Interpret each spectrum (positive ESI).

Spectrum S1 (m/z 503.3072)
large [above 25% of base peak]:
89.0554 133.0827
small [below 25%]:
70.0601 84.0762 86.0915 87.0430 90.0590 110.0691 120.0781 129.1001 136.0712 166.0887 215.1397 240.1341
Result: Tentative composition C22H47O12+. Another ion of the same compound would help confirm this. Some main peaks are unassigned, so the spectrum may be mixed. Retention 3.8 min.

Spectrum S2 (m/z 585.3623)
large [above 25% of base peak]:
201.1219 215.1378 258.1454 [C11H20N3O4+]
small [below 25%]:
70.0599 84.0396 84.0776 86.0928 129.0980 136.0737 143.1169 [C7H15N2O+] 173.1263 216.1411 298.1379 343.2372 [C21H31N2O2+]
Result: Likely formula C27H48N6O8 ([M+H]+, ion C27H49N6O8+). Likely class: Polypeptides. A better scan would help confirm this. (p = 0.90). Retention 4.3 min.

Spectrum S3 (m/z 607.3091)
large [above 25% of base peak]:
86.0925 120.0779 157.1313 177.0998 185.1265 201.0865 [C8H13N2O4+] 205.0970 [C11H13N2O2+] 242.1503 [C11H20N3O3+] 361.2206
small [below 25%]:
102.0535 243.1556 249.1230 [C13H17N2O3+] 277.1179 334.1414
Result: Likely formula C28H42N6O9 ([M+H]+, ion C28H43N6O9+). (p = 0.80). Retention 3.9 min.
Candidates for C28H42N6O9 [M+H]+, with the chance of each: CC(C)CC(NC(=O)C(C)N)C(=O)NCC(=O)NC(Cc1ccccc1)C(=O)NC(CCC(=O)O)C(=O)NC(C)C(=O)O (in silico), p=11%; not listed, p=89%

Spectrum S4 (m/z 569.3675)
large [above 25% of base peak]:
86.0925 129.0992 201.1225 [C9H17N2O3+] 229.1190 229.1551 [C11H21N2O3+] 242.1511
small [below 25%]:
202.1268 214.1558 228.1701 [C11H22N3O2+] 230.1562 341.2217 342.2051 [C18H30O6+•] 355.2352 440.3238 [C22H42N5O4+]
Result: Likely formula C27H48N6O7 ([M+H]+, ion C27H49N6O7+). (p = 0.71). Retention 5.3 min.

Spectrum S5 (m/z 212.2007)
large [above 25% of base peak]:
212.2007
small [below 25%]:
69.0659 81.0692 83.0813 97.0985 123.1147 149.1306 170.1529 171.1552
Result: Tentative composition C13H26NO+. A better scan would help confirm this. Retention 6.4 min.

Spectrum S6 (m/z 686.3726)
large [above 25% of base peak]:
229.1541 [C11H21N2O3+] 244.0943 [C10H10N7O+] 327.1296 345.1413 [C13H21N4O7+] 440.2164 [C21H32N2O8+•]
small [below 25%]:
120.0778 133.0575 216.0946 301.1180 310.1025 [C13H16N3O6+] 317.1475 328.1340 346.1425 412.2201
Result: Likely formula C30H51N7O11 ([M+H]+, ion C30H52N7O11+). (p = 0.80). Retention 4.0 min.

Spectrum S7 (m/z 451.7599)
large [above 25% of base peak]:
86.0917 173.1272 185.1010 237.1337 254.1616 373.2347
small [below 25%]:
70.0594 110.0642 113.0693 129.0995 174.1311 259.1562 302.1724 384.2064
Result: Unassigned. Retention 4.2 min.

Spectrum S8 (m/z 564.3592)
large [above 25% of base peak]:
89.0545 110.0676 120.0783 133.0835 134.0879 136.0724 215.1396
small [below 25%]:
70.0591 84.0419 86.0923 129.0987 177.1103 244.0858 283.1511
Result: Ion formula C24H54NO13+; adduct and structure open. A better scan would help confirm this. Some main peaks are unassigned, so the spectrum may be mixed. Retention 3.9 min.

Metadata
Species: Homo sapiens
MS platform: maXis
Run details: extract: ethyl acetate and methanol; material: sputum; clinical group: cystic fibrosis; method: Bruker maXis Impact II, C18 reversed-phase LC-MS/MS
Study: Longitudinal CF Sputum Samples
